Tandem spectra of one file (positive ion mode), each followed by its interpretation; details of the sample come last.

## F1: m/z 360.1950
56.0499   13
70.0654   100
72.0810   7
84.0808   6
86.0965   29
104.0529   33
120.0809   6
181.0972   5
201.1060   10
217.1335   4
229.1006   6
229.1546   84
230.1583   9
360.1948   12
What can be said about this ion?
Ion C16H30N3O4S+, likely [M+H]+ of C16H29N3O4S; structure open. Retention time: 2.4 min.
Possible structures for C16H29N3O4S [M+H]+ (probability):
  Met-Pro-Leu, CSCCC(N)C(=O)N1CCCC1C(=O)NC(CC(C)C)C(=O)O: 20%
  Met-Pro-Ile, CCC(C)C(NC(=O)C1CCCN1C(=O)C(N)CCSC)C(=O)O: 17%
  other: 63%
Peak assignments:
  56.0499: C3H6N+
  70.0654: C4H8N+
  72.0810: C4H10N+
  84.0808: C5H10N+
  86.0965: C5H12N+
  104.0529: C4H10NS+
  120.0809: C8H10N+
  181.0972: C9H13N2O2+
  201.1060: C9H17N2OS+
  217.1335: C13H17N2O+
  229.1006: C10H17N2O2S+
  229.1546: C11H21N2O3+
  360.1948: C16H30N3O4S+ precursor

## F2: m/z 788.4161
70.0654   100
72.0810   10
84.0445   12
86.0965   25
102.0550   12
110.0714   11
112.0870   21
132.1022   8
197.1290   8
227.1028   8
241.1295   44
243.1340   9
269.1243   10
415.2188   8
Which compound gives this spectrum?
Tentative composition C33H58N9O13+. Retention time: 2.5 min.
Peak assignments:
  70.0654: C4H8N+
  72.0810: C4H10N+
  84.0445: C4H6NO+
  86.0965: C5H12N+
  102.0550: C4H8NO2+
  110.0714: C5H8N3+
  112.0870: C5H10N3+
  132.1022: C6H14NO2+
  197.1290: C10H17N2O2+
  227.1028: C10H15N2O4+
  241.1295: C10H17N4O3+

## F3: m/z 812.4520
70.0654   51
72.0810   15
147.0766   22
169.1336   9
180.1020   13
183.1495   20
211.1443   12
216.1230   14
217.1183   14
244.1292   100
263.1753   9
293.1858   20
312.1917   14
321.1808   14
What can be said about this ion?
Tentative composition C36H62N9O12+. Retention time: 2.5 min.
Peak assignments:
  70.0654: C4H8N+
  72.0810: C4H10N+
  147.0766: C5H11N2O3+
  169.1336: C9H17N2O+
  180.1020: C10H14NO2+
  183.1495: C10H19N2O+
  211.1443: C11H19N2O2+
  216.1230: C10H18NO4+
  217.1183: C9H17N2O4+
  244.1292: C10H18N3O4+
  263.1753: C15H23N2O2+
  293.1858: C16H25N2O3+
  312.1917: C15H26N3O4+
  321.1808: C17H25N2O4+

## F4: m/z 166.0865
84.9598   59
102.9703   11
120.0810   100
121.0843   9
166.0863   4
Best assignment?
[M+H]+ of C9H11NO2; best candidate, uncertain: Phenylalanine, NC(Cc1ccccc1)C(=O)O. Retention time: 2.5 min.
Possible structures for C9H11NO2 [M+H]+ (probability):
  Phenylalanine, NC(Cc1ccccc1)C(=O)O: 50%
  other: 50%
Peak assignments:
  120.0810: C8H10N+ (CH2O2 lost)
  166.0863: C9H12NO2+ precursor

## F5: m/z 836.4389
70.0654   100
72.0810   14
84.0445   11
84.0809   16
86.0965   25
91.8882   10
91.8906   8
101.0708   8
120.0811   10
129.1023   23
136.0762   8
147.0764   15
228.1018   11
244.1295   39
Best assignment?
Fragments with one fitting formula: 147.0764 C5H11N2O3+, 136.0762 C8H10NO+, 129.1023 C6H13N2O+, 120.0811 C8H10N+, 101.0708 C4H9N2O+, 86.0965 C5H12N+, 84.0809 C5H10N+, 84.0445 C4H6NO+, 72.0810 C4H10N+, 70.0654 C4H8N+. Possible markers: 86.0965 (leucine or isoleucine immonium), 84.0809 (lysine or pipecolate immonium), 70.0654 (proline immonium). Retention time: 2.5 min.

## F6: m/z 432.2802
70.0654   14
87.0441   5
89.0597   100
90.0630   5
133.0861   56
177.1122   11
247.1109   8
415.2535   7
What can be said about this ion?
Likely Nonaethylene glycol, OCCOCCOCCOCCOCCOCCOCCOCCOCCO (C18H38O10, [M+NH4]+). Likely class: Organooxygen compounds. Retention time: 2.5 min.
Possible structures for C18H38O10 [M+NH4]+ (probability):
  Nonaethylene glycol, OCCOCCOCCOCCOCCOCCOCCOCCOCCO: 86%
  other: 14%
Peak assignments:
  87.0441: C4H7O2+
  89.0597: C4H9O2+
  133.0861: C6H13O3+
  177.1122: C8H17O4+
  415.2535: C18H39O10+ (NH3 lost)

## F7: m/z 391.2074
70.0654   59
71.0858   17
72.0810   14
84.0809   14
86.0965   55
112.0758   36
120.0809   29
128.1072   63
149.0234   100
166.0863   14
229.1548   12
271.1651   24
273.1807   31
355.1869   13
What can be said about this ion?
Ion C17H31N2O8+, likely [M+H]+ of C17H30N2O8; structure open. Likely class: Carboxylic acids and derivatives. Retention time: 2.5 min.
Peak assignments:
  70.0654: C4H8N+
  71.0858: C5H11+
  72.0810: C4H10N+
  84.0809: C5H10N+
  86.0965: C5H12N+
  112.0758: C6H10NO+
  120.0809: C8H10N+
  128.1072: C7H14NO+
  149.0234: C8H5O3+
  166.0863: C9H12NO2+
  229.1548: C11H21N2O3+
  271.1651: C13H23N2O4+
  273.1807: C13H25N2O4+
  355.1869: C17H27N2O6+ (2 H2O lost)

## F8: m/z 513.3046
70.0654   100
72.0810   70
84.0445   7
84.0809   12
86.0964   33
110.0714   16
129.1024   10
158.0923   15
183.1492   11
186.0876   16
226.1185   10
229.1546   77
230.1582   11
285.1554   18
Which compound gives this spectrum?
Fragments with one fitting formula: 158.0923 C6H12N3O2+, 129.1024 C6H13N2O+, 110.0714 C5H8N3+, 86.0964 C5H12N+, 84.0809 C5H10N+, 84.0445 C4H6NO+, 72.0810 C4H10N+, 70.0654 C4H8N+. Possible markers: 110.0714 (histidine immonium), 86.0964 (leucine or isoleucine immonium), 70.0654 (proline immonium). Retention time: 2.5 min.

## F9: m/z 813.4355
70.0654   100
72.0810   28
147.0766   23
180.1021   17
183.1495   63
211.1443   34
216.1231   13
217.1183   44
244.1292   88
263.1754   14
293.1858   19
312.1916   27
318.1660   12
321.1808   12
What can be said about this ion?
Ion C36H61N8O13+, likely [M+H]+ of C36H60N8O13; structure open. Retention time: 2.5 min.
Peak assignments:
  70.0654: C4H8N+
  72.0810: C4H10N+
  147.0766: C5H11N2O3+
  180.1021: C10H14NO2+
  183.1495: C10H19N2O+
  211.1443: C11H19N2O2+
  216.1231: C10H18NO4+
  217.1183: C9H17N2O4+
  244.1292: C10H18N3O4+
  263.1754: C15H23N2O2+
  293.1858: C16H25N2O3+
  312.1916: C15H26N3O4+
  318.1660: C13H24N3O6+
  321.1808: C17H25N2O4+

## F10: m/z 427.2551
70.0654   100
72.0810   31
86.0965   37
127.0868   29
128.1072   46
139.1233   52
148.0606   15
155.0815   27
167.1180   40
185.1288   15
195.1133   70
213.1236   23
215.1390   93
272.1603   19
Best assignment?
Ion C20H35N4O6+, likely [M+H]+ of C20H34N4O6; structure open. Retention time: 2.5 min.
Possible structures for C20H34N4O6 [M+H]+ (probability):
  CC(=O)NC(CC(C)C)C(=O)NCC(=O)N1CCCC1C(=O)NC(C(=O)O)C(C)C (in silico): 12%
  other: 88%
Peak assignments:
  70.0654: C4H8N+
  72.0810: C4H10N+
  86.0965: C5H12N+
  127.0868: C6H11N2O+
  128.1072: C7H14NO+
  139.1233: C8H15N2+
  148.0606: C5H10NO4+
  155.0815: C7H11N2O2+
  167.1180: C9H15N2O+
  185.1288: C9H17N2O2+
  195.1133: C10H15N2O2+
  213.1236: C10H17N2O3+
  215.1390: C10H19N2O3+
  272.1603: C12H22N3O4+

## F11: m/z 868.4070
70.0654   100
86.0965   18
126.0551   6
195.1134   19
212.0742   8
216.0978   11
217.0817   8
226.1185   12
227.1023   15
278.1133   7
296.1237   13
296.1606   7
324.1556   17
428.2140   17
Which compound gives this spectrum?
Ion C37H58N9O15+, likely [M+H]+ of C37H57N9O15; structure open. A better scan would help confirm this. Retention time: 2.5 min.
Peak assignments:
  70.0654: C4H8N+
  86.0965: C5H12N+
  126.0551: C6H8NO2+
  195.1134: C10H15N2O2+
  216.0978: C8H14N3O4+
  217.0817: C8H13N2O5+
  226.1185: C10H16N3O3+
  227.1023: C10H15N2O4+
  278.1133: C13H16N3O4+
  296.1237: C13H18N3O5+
  296.1606: C14H22N3O4+
  324.1556: C15H22N3O5+

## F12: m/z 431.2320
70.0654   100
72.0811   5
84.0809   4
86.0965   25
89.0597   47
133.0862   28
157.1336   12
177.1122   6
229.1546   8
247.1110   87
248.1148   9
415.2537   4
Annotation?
Tentatively CSCCC(NC(=O)C1CCCN1C(=O)C(CC(C)C)NC(=O)C(C)N)C(=O)O or a related isomer (C19H34N4O5S, [M+H]+). Retention time: 2.5 min.
Possible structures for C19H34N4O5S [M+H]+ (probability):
  CSCCC(NC(=O)C1CCCN1C(=O)C(CC(C)C)NC(=O)C(C)N)C(=O)O: 14%
  CCC(C)C(NC(=O)C(C)N)C(=O)N1CCCC1C(=O)NC(CCSC)C(=O)O: 12%
  other: 74%
Peak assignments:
  70.0654: C4H8N+
  72.0811: C4H10N+
  84.0809: C5H10N+
  86.0965: C5H12N+
  157.1336: C8H17N2O+
  229.1546: C11H21N2O3+
  247.1110: C10H19N2O3S+

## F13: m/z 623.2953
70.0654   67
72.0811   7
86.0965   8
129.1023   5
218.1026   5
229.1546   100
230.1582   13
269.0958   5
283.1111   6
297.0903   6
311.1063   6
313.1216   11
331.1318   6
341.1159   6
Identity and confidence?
Ion C26H47N4O11S+, likely [M+H]+ of C26H46N4O11S; structure open. Retention time: 2.5 min.
Peak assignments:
  70.0654: C4H8N+
  72.0811: C4H10N+
  86.0965: C5H12N+
  129.1023: C6H13N2O+
  218.1026: C9H16NO5+
  229.1546: C11H21N2O3+

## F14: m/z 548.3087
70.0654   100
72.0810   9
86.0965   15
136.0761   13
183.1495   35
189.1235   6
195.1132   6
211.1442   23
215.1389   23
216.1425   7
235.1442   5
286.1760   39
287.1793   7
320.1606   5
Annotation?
Fragments with one fitting formula: 136.0761 C8H10NO+, 86.0965 C5H12N+, 72.0810 C4H10N+, 70.0654 C4H8N+. Possible markers: 70.0654 (proline immonium). Retention time: 2.5 min.

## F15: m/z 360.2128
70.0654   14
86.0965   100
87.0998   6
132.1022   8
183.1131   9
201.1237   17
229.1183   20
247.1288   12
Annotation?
Tentatively Leu-Asp-Ile, CCC(C)C(NC(=O)C(CC(=O)O)NC(=O)C(N)CC(C)C)C(=O)O or a related isomer (C16H29N3O6, [M+H]+). Retention time: 2.5 min.
Possible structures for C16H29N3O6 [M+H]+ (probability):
  Ile-Asp-Ile, CCC(C)C(N)C(=O)NC(CC(=O)O)C(=O)NC(C(=O)O)C(C)CC: 13%
  Leu-Asp-Ile, CCC(C)C(NC(=O)C(CC(=O)O)NC(=O)C(N)CC(C)C)C(=O)O: 8%
  Ile-Asp-Leu, CCC(C)C(N)C(=O)NC(CC(=O)O)C(=O)NC(CC(C)C)C(=O)O: 6%
  Leu-Asp-Leu, CC(C)CC(N)C(=O)NC(CC(=O)O)C(=O)NC(CC(C)C)C(=O)O: 6%
  other: 67%
Peak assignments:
  70.0654: C4H8N+
  86.0965: C5H12N+
  132.1022: C6H14NO2+
  183.1131: C9H15N2O2+
  201.1237: C9H17N2O3+
  229.1183: C10H17N2O4+
  247.1288: C10H19N2O5+

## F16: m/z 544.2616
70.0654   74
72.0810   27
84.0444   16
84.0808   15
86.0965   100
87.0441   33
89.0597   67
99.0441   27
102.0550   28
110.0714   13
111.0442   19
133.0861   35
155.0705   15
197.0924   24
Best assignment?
Tentative composition C23H38N5O10+. Retention time: 2.6 min.
Peak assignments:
  70.0654: C4H8N+
  72.0810: C4H10N+
  84.0444: C4H6NO+
  84.0808: C5H10N+
  86.0965: C5H12N+
  87.0441: C4H7O2+
  89.0597: C4H9O2+
  99.0441: C5H7O2+
  102.0550: C4H8NO2+
  110.0714: C5H8N3+
  111.0442: C6H7O2+
  133.0861: C6H13O3+
  155.0705: C8H11O3+
  197.0924: C9H13N2O3+

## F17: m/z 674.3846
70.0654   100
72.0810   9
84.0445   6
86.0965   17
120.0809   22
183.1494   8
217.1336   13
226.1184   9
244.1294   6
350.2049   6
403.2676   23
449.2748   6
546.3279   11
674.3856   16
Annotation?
Ion C31H53N7NaO8+, likely [M+Na]+ of C31H53N7O8; structure open. A better scan would help confirm this. Retention time: 2.6 min.
Peak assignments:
  70.0654: C4H8N+
  72.0810: C4H10N+
  84.0445: C4H6NO+
  86.0965: C5H12N+
  120.0809: C8H10N+
  183.1494: C10H19N2O+
  217.1336: C13H17N2O+
  226.1184: C10H16N3O3+
  244.1294: C10H18N3O4+
  350.2049: C16H29N3NaO4+
  674.3856: C31H53N7NaO8+ precursor

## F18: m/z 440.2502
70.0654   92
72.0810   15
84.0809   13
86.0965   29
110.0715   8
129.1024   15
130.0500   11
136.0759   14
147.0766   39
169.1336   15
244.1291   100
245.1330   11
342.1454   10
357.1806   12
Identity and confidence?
Ion C20H34N5O6+, likely [M+H]+ of C20H33N5O6; structure open. Retention time: 2.6 min.
Possible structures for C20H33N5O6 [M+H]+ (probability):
  CC(C)C(NC(=O)C1CCCN1)C(=O)N1CCCC1C(=O)NC(CCC(N)=O)C(=O)O (in silico): 16%
  CC(C)C(N)C(=O)N1CCCC1C(=O)N1CCCC1C(=O)NC(CCC(N)=O)C(=O)O (in silico): 3%
  other: 81%
Peak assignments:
  70.0654: C4H8N+
  72.0810: C4H10N+
  84.0809: C5H10N+
  86.0965: C5H12N+
  110.0715: C5H8N3+
  129.1024: C6H13N2O+
  130.0500: C5H8NO3+
  136.0759: C8H10NO+
  147.0766: C5H11N2O3+
  169.1336: C9H17N2O+
  244.1291: C10H18N3O4+

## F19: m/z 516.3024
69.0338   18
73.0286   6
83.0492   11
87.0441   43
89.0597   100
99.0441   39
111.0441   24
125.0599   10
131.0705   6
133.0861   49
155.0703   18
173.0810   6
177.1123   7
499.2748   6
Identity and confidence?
Tentative composition C22H46NO12+. Retention time: 2.6 min.
Possible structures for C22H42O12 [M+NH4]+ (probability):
  OCCOCCOCCOCCOC1COC2C(OCCOCCOCCOCCO)COC12: 28%
  O=C(CCCCC(=O)OCCOCCOCCOCCO)OCCOCCOCCOCCO: 6%
  OCCOCCOCCOCCOCCOC1COC2C(OCCOCCOCCO)COC12 (in silico): 3%
  other: 63%
Peak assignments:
  69.0338: C4H5O+
  73.0286: C3H5O2+
  83.0492: C5H7O+
  87.0441: C4H7O2+
  89.0597: C4H9O2+
  99.0441: C5H7O2+
  111.0441: C6H7O2+
  125.0599: C7H9O2+
  131.0705: C6H11O3+
  133.0861: C6H13O3+
  155.0703: C8H11O3+
  173.0810: C8H13O4+
  177.1123: C8H17O4+
  499.2748: C22H43O12+ (NH3 lost)

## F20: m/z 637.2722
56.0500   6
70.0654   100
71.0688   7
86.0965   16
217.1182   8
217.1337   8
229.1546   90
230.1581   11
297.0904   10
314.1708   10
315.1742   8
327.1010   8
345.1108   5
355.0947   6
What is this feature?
Tentative composition C26H45N4O12S+. Likely class: Carboxylic acids and derivatives. Retention time: 2.6 min.
Peak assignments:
  56.0500: C3H6N+
  70.0654: C4H8N+
  86.0965: C5H12N+
  217.1182: C9H17N2O4+
  217.1337: C13H17N2O+
  229.1546: C11H21N2O3+
  314.1708: C14H24N3O5+

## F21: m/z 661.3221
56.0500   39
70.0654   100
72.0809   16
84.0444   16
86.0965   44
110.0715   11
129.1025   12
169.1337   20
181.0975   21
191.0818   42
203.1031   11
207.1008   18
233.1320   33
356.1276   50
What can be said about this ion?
Fragments with one fitting formula: 169.1337 C9H17N2O+, 129.1025 C6H13N2O+, 110.0715 C5H8N3+, 86.0965 C5H12N+, 84.0444 C4H6NO+, 72.0809 C4H10N+, 70.0654 C4H8N+, 56.0500 C3H6N+. Possible markers: 86.0965 (leucine or isoleucine immonium), 84.0444 (glutamate or glutamine fragment), 70.0654 (proline immonium). Retention time: 2.6 min.

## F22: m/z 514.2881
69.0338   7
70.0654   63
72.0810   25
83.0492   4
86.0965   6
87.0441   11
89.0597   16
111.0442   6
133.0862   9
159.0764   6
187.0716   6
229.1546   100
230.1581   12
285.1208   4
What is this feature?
Ion C23H40N5O8+, likely [M+H]+ of C23H39N5O8; structure open. A better scan would help confirm this. Retention time: 2.6 min.
Peak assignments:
  69.0338: C4H5O+
  70.0654: C4H8N+
  72.0810: C4H10N+
  83.0492: C5H7O+
  86.0965: C5H12N+
  87.0441: C4H7O2+
  89.0597: C4H9O2+
  111.0442: C6H7O2+
  133.0862: C6H13O3+
  159.0764: C6H11N2O3+
  187.0716: C7H11N2O4+
  229.1546: C11H21N2O3+

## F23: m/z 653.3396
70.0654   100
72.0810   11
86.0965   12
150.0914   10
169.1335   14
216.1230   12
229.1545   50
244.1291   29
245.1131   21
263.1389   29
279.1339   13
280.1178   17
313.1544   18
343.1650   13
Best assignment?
Tentative composition C31H49N4O11+. Retention time: 2.6 min.
Possible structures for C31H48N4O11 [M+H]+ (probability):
  CC(C)CC(NC(=O)C1CCCN1C(=O)C(NC(=O)C(Cc1ccc(O)cc1)NCC(=O)C(O)C(O)C(O)CO)C(C)C)C(=O)O (in silico): 6%
  CCC(C)C(NC(=O)C1CCCN1C(=O)C(NC(=O)C(Cc1ccc(O)cc1)NCC(=O)C(O)C(O)C(O)CO)C(C)C)C(=O)O (in silico): 6%
  other: 88%
Peak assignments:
  70.0654: C4H8N+
  72.0810: C4H10N+
  86.0965: C5H12N+
  150.0914: C9H12NO+
  169.1335: C9H17N2O+
  216.1230: C10H18NO4+
  229.1545: C11H21N2O3+
  244.1291: C10H18N3O4+
  245.1131: C10H17N2O5+
  263.1389: C14H19N2O3+
  279.1339: C14H19N2O4+
  280.1178: C14H18NO5+
  313.1544: C18H21N2O3+
  343.1650: C19H23N2O4+

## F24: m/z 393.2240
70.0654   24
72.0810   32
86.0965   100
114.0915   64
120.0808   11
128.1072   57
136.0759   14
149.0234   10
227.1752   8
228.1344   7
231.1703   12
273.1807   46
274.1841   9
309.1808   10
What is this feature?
Ion C17H33N2O8+, likely [M+H]+ of C17H32N2O8; structure open. Likely class: Carboxylic acids and derivatives. Retention time: 2.6 min.
Peak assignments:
  70.0654: C4H8N+
  72.0810: C4H10N+
  86.0965: C5H12N+
  114.0915: C6H12NO+
  120.0808: C8H10N+
  128.1072: C7H14NO+
  136.0759: C8H10NO+
  149.0234: C8H5O3+
  227.1752: C12H23N2O2+
  231.1703: C11H23N2O3+
  273.1807: C13H25N2O4+
  309.1808: C16H25N2O4+ (CH8O4 lost)

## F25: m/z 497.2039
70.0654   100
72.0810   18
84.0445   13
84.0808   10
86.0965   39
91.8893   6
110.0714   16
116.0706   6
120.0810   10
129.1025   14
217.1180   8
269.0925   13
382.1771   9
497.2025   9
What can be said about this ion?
Ion C20H34N4NaO7S+, likely [M+Na]+ of C20H34N4O7S; structure open. Retention time: 2.6 min.
Peak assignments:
  70.0654: C4H8N+
  72.0810: C4H10N+
  84.0445: C4H6NO+
  84.0808: C5H10N+
  86.0965: C5H12N+
  110.0714: C5H8N3+
  116.0706: C5H10NO2+
  120.0810: C8H10N+
  129.1025: C6H13N2O+
  217.1180: C9H17N2O4+
  382.1771: C16H29N3NaO4S+
  497.2025: C20H34N4NaO7S+ precursor

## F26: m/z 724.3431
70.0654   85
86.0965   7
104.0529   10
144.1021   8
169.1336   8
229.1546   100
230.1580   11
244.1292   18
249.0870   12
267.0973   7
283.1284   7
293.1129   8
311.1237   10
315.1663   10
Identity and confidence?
Fragments with one fitting formula: 169.1336 C9H17N2O+, 144.1021 C7H14NO2+, 86.0965 C5H12N+, 70.0654 C4H8N+. Possible markers: 70.0654 (proline immonium). Retention time: 2.7 min.

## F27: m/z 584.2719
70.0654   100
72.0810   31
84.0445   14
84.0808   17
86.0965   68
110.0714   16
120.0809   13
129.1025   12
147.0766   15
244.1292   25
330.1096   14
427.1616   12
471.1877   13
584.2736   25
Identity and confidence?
Ion C24H43N5NaO8S+, likely [M+Na]+ of C24H43N5O8S; structure open. Another ion of the same compound would help confirm this. Retention time: 2.7 min.
Peak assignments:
  70.0654: C4H8N+
  72.0810: C4H10N+
  84.0445: C4H6NO+
  84.0808: C5H10N+
  86.0965: C5H12N+
  110.0714: C5H8N3+
  120.0809: C8H10N+
  129.1025: C6H13N2O+
  147.0766: C5H11N2O3+
  244.1292: C10H18N3O4+
  330.1096: C11H21N3NaO5S+
  427.1616: C16H28N4NaO6S+
  471.1877: C18H32N4NaO7S+
  584.2736: C24H43N5NaO8S+ precursor

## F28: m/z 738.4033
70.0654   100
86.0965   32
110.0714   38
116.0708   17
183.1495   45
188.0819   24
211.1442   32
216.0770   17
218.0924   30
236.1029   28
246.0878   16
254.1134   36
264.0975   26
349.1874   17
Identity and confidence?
Ion C34H56N7O11+, likely [M+H]+ of C34H55N7O11; structure open. A better scan would help confirm this. Retention time: 2.7 min.
Peak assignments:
  70.0654: C4H8N+
  86.0965: C5H12N+
  110.0714: C5H8N3+
  116.0708: C5H10NO2+
  183.1495: C10H19N2O+
  188.0819: C10H10N3O+
  211.1442: C11H19N2O2+
  216.0770: C11H10N3O2+
  218.0924: C11H12N3O2+
  236.1029: C11H14N3O3+
  246.0878: C12H12N3O3+
  254.1134: C11H16N3O4+
  264.0975: C12H14N3O4+
  349.1874: C17H25N4O4+

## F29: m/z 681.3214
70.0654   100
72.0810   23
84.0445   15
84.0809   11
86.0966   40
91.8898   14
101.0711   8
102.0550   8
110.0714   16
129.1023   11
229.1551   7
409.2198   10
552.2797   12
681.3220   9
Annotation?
Tentatively CC(NC(=O)C(N)C(C)C)C(=O)N1CCCC1C(=O)NC(Cc1ccccc1)C(=O)N1CCCC1C(=O)NC(CCC(=O)O)C(=O)O or a related isomer (C32H46N6O9, [M+Na]+). Likely class: Carboxylic acids and derivatives. Another ion of the same compound would help confirm this. Retention time: 2.7 min.
Peak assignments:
  70.0654: C4H8N+
  72.0810: C4H10N+
  84.0445: C4H6NO+
  84.0809: C5H10N+
  86.0966: C5H12N+
  101.0711: C4H9N2O+
  102.0550: C4H8NO2+
  110.0714: C5H8N3+
  129.1023: C6H13N2O+
  229.1551: C11H21N2O3+
  552.2797: C27H39N5NaO6+
  681.3220: C32H46N6NaO9+ precursor

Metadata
Mass spectrometer: Q Exactive
Run details: run type: blank
Study: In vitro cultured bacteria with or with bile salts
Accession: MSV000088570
